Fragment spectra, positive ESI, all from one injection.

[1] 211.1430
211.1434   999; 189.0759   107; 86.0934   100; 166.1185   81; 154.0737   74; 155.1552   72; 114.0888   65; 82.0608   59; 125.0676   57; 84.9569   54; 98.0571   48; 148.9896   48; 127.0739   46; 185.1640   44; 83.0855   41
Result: Tentative composition C11H19N2O2+. Retention time: 6.0 min.

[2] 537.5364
282.2793   999 C18H36NO+; 299.3037   574 C18H39N2O+; 537.5398   265 C34H69N2O2+ precursor; 281.2956   237 C18H37N2+; 300.3096   153; 283.2865   113; 271.2652   49
Result: [M+H]+ of C34H68N2O2; a weak lead is N-[2-(hexadecanoylamino)ethyl]hexadecanamide, CCCCCCCCCCCCCCCC(=O)NCCNC(=O)CCCCCCCCCCCCCCC or something close to it. Class: Fatty Acyls. Retention time: 7.5 min.
Ranked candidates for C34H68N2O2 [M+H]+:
- N-[2-(hexadecanoylamino)ethyl]hexadecanamide, CCCCCCCCCCCCCCCC(=O)NCCNC(=O)CCCCCCCCCCCCCCC: 66%
- none of these: 34%

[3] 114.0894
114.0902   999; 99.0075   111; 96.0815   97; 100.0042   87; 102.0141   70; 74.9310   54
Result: Tentative composition C6H12NO+. Retention time: 8.1 min.

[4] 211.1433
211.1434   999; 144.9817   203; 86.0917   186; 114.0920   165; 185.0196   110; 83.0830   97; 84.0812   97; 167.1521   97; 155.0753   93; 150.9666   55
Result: Ion formula C11H19N2O2+; adduct and structure open. A better scan would help confirm this. Retention time: 6.0 min.

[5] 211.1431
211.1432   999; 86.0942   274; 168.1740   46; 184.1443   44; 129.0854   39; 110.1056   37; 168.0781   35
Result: Ion formula C11H19N2O2+; adduct and structure open. A better scan would help confirm this. Retention time: 7.2 min.

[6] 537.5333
282.2786   999 C18H36NO+; 299.3049   540 C18H39N2O+; 281.2953   330 C18H37N2+; 537.5334   239 C34H69N2O2+ precursor; 283.2805   223; 300.3118   111; 310.3009   39
Result: [M+H]+ of C34H68N2O2; a weak lead is N-[2-(hexadecanoylamino)ethyl]hexadecanamide, CCCCCCCCCCCCCCCC(=O)NCCNC(=O)CCCCCCCCCCCCCCC or something close to it. Class: Fatty Acyls. Retention time: 7.5 min.
Ranked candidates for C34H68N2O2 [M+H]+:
- N-[2-(hexadecanoylamino)ethyl]hexadecanamide, CCCCCCCCCCCCCCCC(=O)NCCNC(=O)CCCCCCCCCCCCCCC: 67%
- none of these: 33%

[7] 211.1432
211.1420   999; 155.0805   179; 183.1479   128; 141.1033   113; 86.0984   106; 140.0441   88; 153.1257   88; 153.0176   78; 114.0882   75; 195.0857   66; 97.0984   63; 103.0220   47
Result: Ion C11H19N2O2+, likely [M+H]+ of C11H18N2O2; structure open. Retention time: 6.7 min.

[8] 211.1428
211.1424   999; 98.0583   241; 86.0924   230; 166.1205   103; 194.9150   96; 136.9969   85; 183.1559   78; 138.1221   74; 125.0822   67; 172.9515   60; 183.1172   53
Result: Ion formula C11H19N2O2+; adduct and structure open. A better scan would help confirm this. Retention time: 6.1 min.

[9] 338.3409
338.3414   999 C22H44NO+ precursor; 321.3156   307 C22H41O+; 83.0843   137 C6H11+; 128.1053   114; 81.0688   102 C6H9+; 303.3068   98; 114.0908   89 C6H12NO+; 97.1004   88 C7H13+; 149.1339   80; 111.1146   72; 100.0752   71 C5H10NO+; 95.0836   66; 156.1411   61; 107.0848   54 C8H11+; 184.1664   54; 282.2769   52 C18H36NO+; 137.1322   50 C10H17+; 198.1876   48; 85.0999   46 C6H13+; 109.1004   44 C8H13+; 181.1605   43; 268.2613   43 C17H34NO+; 121.1002   40 C9H13+; 322.3140   38; 219.2048   38; 123.1172   37 C9H15+; 135.1160   37 C10H15+; 191.1788   33; 226.2122   32; 165.1652   31; 212.2012   30 C13H26NO+; 254.2450   30; 125.0933   29; 163.1467   28 C12H19+; 209.1901   28 C14H25O+; 99.0782   27
Result: Tentatively the lipid FA 22:1 amide (C22H43NO, [M+H]+). Retention time: 7.8 min.

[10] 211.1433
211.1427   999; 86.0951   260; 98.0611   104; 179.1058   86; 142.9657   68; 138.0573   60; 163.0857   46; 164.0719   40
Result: Ion C11H19N2O2+, likely [M+H]+ of C11H18N2O2; structure open. Retention time: 6.1 min.

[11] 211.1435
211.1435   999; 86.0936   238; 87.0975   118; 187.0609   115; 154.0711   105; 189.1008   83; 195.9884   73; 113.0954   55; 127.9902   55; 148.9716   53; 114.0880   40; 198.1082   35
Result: Tentative composition C11H19N2O2+. Retention time: 6.2 min.

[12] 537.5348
282.2780   999 C18H36NO+; 299.3054   532 C18H39N2O+; 537.5308   297 C34H69N2O2+ precursor; 281.2953   250 C18H37N2+; 283.2808   192; 300.3057   89; 284.2801   31
Result: [M+H]+ of C34H68N2O2; a weak lead is N-[2-(hexadecanoylamino)ethyl]hexadecanamide, CCCCCCCCCCCCCCCC(=O)NCCNC(=O)CCCCCCCCCCCCCCC or something close to it. Class: Fatty Acyls. Retention time: 7.5 min.
Ranked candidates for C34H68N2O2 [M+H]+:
- N-[2-(hexadecanoylamino)ethyl]hexadecanamide, CCCCCCCCCCCCCCCC(=O)NCCNC(=O)CCCCCCCCCCCCCCC: 66%
- none of these: 34%

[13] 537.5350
282.2786   999 C18H36NO+; 299.3033   452 C18H39N2O+; 537.5370   400 C34H69N2O2+ precursor; 281.2929   300 C18H37N2+; 283.2820   118; 300.3057   49; 284.2823   43
Result: [M+H]+ of C34H68N2O2; a weak lead is N-[2-(hexadecanoylamino)ethyl]hexadecanamide, CCCCCCCCCCCCCCCC(=O)NCCNC(=O)CCCCCCCCCCCCCCC or something close to it. Class: Fatty Acyls. Retention time: 7.5 min.
Ranked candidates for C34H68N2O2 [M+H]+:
- N-[2-(hexadecanoylamino)ethyl]hexadecanamide, CCCCCCCCCCCCCCCC(=O)NCCNC(=O)CCCCCCCCCCCCCCC: 66%
- none of these: 34%

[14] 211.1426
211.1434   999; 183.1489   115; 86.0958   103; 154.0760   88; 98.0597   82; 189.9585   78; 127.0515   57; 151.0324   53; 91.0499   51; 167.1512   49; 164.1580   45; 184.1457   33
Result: Ion formula C11H19N2O2+; adduct and structure open. A better scan would help confirm this. Retention time: 6.1 min.

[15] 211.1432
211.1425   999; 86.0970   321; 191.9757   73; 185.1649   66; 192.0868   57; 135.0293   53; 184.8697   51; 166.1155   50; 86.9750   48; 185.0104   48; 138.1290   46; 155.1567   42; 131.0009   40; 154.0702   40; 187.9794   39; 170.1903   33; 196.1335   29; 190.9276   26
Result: Ion formula C11H19N2O2+; adduct and structure open. A better scan would help confirm this. Retention time: 6.1 min.

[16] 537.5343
282.2776   999 C18H36NO+; 299.3043   346 C18H39N2O+; 281.2948   261 C18H37N2+; 537.5341   237 C34H69N2O2+ precursor; 283.2798   144; 300.3067   95; 310.3090   30
Result: [M+H]+ of C34H68N2O2; a weak lead is N-[2-(hexadecanoylamino)ethyl]hexadecanamide, CCCCCCCCCCCCCCCC(=O)NCCNC(=O)CCCCCCCCCCCCCCC or something close to it. Class: Fatty Acyls. Retention time: 7.5 min.
Ranked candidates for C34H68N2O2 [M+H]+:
- N-[2-(hexadecanoylamino)ethyl]hexadecanamide, CCCCCCCCCCCCCCCC(=O)NCCNC(=O)CCCCCCCCCCCCCCC: 67%
- none of these: 33%

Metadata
Organism listed for the study: Homo sapiens
Acquired on: maXis
Setting: anaerobic
Strain: Propionibacterium acnes HL050PA1
Method: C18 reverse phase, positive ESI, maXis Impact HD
Material: culture supernatant
Extract: SPE, 100% methanol elution
Medium: reinforced clostridial medium
Data set: HMP cultures full set
Keywords: bacteria, cultures, gut
Repository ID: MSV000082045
